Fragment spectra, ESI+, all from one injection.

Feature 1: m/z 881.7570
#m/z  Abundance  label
55.0547  0.25  C4H7+
57.0704  0.62  C4H9+
67.0546  0.53  C5H7+
69.0702  0.78  C5H9+
71.0860  0.51  C5H11+
81.0701  1.00  C6H9+
83.0857  0.71  C6H11+
85.1013  0.31  C6H13+
93.0700  0.23  C7H9+
95.0857  0.96  C7H11+
97.1012  0.38  C7H13+
107.0856  0.22  C8H11+
109.1013  0.51  C8H13+
121.1012  0.39  C9H13+
123.1171  0.24  C9H15+
135.1169  0.38  C10H15+
599.5020  0.25
881.7585  0.21  C55H102NaO6+ precursor
-> Ion C55H102NaO6+, likely [M+Na]+ of C55H102O6; structure open. Likely class: Glycerolipids. RT 5.0 min.

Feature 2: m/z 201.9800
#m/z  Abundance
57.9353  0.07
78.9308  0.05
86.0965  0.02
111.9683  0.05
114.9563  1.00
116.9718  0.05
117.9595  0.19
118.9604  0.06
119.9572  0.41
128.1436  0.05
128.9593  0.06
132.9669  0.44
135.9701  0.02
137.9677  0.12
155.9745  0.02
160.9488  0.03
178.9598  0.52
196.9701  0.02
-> Reads as inorganic or metal-containing ion. RT 6.0 min.

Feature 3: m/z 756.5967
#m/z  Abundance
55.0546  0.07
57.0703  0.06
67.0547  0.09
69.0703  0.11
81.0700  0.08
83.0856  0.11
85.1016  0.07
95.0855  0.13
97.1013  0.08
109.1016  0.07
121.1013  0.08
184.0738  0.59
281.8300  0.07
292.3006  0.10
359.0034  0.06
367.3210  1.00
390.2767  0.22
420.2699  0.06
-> Formula candidates: C43H82NO9+ (score 0.69, explains 86%). If right, neutral C43H81NO9, [M+H]+. If C43H82NO9+: main product ions: 367.3210 C23H43O3+, 292.3006 C20H38N+, 121.1013 C9H13+, 109.1016 C8H13+, 97.1013 C7H13+, 95.0855 C7H11+, 85.1016 C6H13+, 83.0856 C6H11+, 81.0700 C6H9+, 69.0703 C5H9+, 67.0547 C5H7+, 57.0703 C4H9+, 55.0546 C4H7+. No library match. RT 2.5 min.

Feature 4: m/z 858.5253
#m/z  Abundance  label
57.0705  0.03
71.0858  0.03
110.0214  0.12  C3H5NNaO2+
120.9662  0.32
207.9984  1.00  C3H8NNaO6P+
358.1516  0.02
414.6633  0.02
555.5121  0.02
-> Ion C46H78NNaO10P+, likely [M+Na]+ of C46H78NO10P; structure open. RT 5.8 min.

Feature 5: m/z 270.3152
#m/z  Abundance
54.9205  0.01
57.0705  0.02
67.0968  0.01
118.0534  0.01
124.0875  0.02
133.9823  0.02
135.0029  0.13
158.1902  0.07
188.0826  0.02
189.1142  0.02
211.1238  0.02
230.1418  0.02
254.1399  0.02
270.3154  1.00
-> Best ion formula, uncertain: C18H40N+. RT 5.8 min.

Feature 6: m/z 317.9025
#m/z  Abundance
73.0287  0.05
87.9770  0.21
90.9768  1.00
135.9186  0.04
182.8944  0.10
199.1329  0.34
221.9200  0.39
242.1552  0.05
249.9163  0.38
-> Reads as inorganic or metal-containing ion. RT 5.8 min.

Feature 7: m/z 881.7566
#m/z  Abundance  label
55.0548  0.28  C4H7+
57.0704  0.73  C4H9+
67.0546  0.57  C5H7+
69.0702  0.94  C5H9+
71.0858  0.53  C5H11+
79.0545  0.20  C6H7+
81.0701  0.90  C6H9+
83.0857  0.87  C6H11+
85.1013  0.32  C6H13+
93.0700  0.23  C7H9+
95.0856  1.00  C7H11+
97.1010  0.57  C7H13+
109.1013  0.66  C8H13+
111.1170  0.20  C8H15+
121.1009  0.44  C9H13+
135.1167  0.31  C10H15+
599.5027  0.22
881.7483  0.19  C55H102NaO6+ precursor
-> Ion C55H102NaO6+, likely [M+Na]+ of C55H102O6; structure open. RT 5.5 min.

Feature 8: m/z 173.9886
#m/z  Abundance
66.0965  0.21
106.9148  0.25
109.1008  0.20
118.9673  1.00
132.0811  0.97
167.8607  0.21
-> No formula scored well. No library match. RT 3.7 min.

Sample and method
Acquired on: Q Exactive
Run type: blank
Project: ABX 3D Mouse Plates 22-28
Tags: 3DMouse
